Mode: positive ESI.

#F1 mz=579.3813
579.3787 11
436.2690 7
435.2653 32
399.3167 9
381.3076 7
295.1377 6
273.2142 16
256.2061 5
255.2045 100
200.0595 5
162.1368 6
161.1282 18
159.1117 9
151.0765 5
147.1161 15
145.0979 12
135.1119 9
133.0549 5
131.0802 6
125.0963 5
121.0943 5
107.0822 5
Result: Fragments with one fitting formula: 147.1161 C11H15+, 135.1119 C5H15N2O2+, 131.0802 C5H11N2O2+. Retention time: 8.1 min.

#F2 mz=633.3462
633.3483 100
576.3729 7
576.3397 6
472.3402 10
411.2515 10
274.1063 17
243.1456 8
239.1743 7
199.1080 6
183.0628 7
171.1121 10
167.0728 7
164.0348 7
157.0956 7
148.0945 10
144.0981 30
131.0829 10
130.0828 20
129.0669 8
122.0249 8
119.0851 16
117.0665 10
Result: Fragments with one fitting formula: 119.0851 C9H11+. Retention time: 8.1 min.

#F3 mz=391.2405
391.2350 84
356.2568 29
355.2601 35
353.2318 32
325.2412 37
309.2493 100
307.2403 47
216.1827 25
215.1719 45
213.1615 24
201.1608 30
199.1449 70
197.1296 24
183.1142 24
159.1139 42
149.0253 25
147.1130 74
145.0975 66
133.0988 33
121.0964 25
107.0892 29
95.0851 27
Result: Fragments with one fitting formula: 121.0964 C4H13N2O2+, 95.0851 C7H11+. Retention time: 8.2 min.

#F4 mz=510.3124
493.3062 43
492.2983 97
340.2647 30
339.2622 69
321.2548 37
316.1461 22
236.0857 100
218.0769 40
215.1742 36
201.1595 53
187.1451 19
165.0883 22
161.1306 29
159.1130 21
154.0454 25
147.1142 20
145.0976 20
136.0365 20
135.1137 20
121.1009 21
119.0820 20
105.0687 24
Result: Precursor loses H2O to 492.2983. Fragments with one fitting formula: 121.1009 C9H13+. Ranked ion formulas (unconfirmed): C28H45N3NaO2S+, score 0.09. Retention time: 8.2 min.

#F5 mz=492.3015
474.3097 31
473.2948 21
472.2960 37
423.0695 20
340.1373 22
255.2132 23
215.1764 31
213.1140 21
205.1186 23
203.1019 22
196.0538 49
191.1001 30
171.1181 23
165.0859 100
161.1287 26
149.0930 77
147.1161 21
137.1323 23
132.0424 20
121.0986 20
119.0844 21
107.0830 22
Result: Precursor loses HF to 472.2960. Fragments with one fitting formula: 137.1323 C10H17+. Retention time: 8.2 min.

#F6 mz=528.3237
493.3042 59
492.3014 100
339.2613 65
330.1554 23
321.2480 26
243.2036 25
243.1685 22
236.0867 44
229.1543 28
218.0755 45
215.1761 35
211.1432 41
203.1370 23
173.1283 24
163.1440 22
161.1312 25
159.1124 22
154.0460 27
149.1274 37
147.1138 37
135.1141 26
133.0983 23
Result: Precursor loses 2 H2O to 492.3014. Fragments with one fitting formula: 149.1274 C6H17N2O2+. Retention time: 8.3 min.

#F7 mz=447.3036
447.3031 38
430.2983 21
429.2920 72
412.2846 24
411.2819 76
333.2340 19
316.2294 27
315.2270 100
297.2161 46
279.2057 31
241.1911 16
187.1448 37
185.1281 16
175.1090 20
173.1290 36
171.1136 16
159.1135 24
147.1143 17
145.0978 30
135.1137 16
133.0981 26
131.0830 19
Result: Precursor loses H2O to 429.2920, 2 H2O to 411.2819. Retention time: 8.3 min.

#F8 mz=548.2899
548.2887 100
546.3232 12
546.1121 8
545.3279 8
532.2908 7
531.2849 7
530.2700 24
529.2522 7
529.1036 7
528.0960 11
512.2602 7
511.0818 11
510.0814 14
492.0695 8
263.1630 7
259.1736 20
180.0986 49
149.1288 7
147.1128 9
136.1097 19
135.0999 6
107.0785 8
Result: Fragments with one fitting formula: 135.0999 C6H15O3+. Retention time: 8.3 min.

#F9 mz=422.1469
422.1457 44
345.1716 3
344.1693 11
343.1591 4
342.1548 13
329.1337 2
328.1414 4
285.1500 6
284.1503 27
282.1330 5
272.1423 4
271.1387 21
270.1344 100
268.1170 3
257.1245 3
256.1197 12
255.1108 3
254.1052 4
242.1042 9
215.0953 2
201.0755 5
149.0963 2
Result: Ranked ion formulas (unconfirmed): C17H28NO9S+, score 0.17. Retention time: 8.5 min.

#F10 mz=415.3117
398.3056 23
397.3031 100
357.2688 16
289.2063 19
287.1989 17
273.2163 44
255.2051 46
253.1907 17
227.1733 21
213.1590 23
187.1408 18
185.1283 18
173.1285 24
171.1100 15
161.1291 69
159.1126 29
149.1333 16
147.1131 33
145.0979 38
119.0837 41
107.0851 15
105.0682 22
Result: Fragments with one fitting formula: 149.1333 C11H17+, 107.0851 C8H11+. Retention time: 8.5 min.

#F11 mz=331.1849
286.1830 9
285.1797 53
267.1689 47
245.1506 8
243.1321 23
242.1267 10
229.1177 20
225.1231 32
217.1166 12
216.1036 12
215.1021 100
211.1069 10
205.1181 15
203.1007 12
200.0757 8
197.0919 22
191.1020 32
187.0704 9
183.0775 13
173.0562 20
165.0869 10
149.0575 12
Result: Precursor loses CH2O2 to 285.1797, CH2O2 + H2O to 267.1689. Ranked ion formulas (unconfirmed): C15H27N2O6+, score 0.77. The first would be C15H26N2O6 as [M+H]+. Under C15H27N2O6+: fragment formulas: 285.1797 C14H25N2O4+, 267.1689 C14H23N2O3+, 245.1506 C11H21N2O4+, 243.1321 C11H19N2O4+, 229.1177 C10H17N2O4+, 225.1231 C11H17N2O3+, 217.1166 C9H17N2O4+, 215.1021 C9H15N2O4+, 211.1069 C10H15N2O3+, 205.1181 C8H17N2O4+, 203.1007 C8H15N2O4+, 197.0919 C9H13N2O3+, 191.1020 C7H15N2O4+, 187.0704 C7H11N2O4+, 183.0775 C8H11N2O3+, 173.0562 C6H9N2O4+, 165.0869 C5H13N2O4+. Retention time: 8.7 min.

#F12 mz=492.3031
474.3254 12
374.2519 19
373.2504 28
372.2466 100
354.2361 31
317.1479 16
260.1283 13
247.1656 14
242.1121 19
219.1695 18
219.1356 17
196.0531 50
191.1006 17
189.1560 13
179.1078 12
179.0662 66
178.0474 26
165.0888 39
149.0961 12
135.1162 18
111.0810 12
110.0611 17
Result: Fragments with one fitting formula: 135.1162 C10H15+, 111.0810 C7H11O+, 110.0611 C6H8NO+. Retention time: 8.8 min.

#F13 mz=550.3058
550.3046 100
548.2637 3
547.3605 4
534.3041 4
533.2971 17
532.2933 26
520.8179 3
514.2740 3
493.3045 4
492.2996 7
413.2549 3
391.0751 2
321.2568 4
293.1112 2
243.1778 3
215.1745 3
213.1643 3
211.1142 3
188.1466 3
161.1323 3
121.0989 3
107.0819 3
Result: Precursor loses H2O to 532.2933. Fragments with one fitting formula: 161.1323 C12H17+. Retention time: 8.8 min.

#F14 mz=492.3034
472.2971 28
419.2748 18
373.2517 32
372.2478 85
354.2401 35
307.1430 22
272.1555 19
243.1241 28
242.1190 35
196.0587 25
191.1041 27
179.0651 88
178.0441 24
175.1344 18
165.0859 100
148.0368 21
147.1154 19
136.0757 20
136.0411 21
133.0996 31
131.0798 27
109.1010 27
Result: Precursor loses HF to 472.2971. Fragments with one fitting formula: 131.0798 C5H11N2O2+, 109.1010 C8H13+. Retention time: 8.8 min.

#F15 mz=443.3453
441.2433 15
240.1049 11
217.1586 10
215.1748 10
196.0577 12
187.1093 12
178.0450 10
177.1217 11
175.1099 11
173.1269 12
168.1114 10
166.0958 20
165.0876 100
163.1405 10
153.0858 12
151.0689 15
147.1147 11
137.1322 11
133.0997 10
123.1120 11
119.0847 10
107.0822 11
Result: Fragments with one fitting formula: 137.1322 C10H17+. Retention time: 8.9 min.

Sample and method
The study covers: Homo sapiens, Rattus norvegicus
MS platform: maXis
Preparation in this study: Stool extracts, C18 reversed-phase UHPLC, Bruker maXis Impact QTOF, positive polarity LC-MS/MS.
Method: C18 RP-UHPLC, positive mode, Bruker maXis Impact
Material: stool
Title: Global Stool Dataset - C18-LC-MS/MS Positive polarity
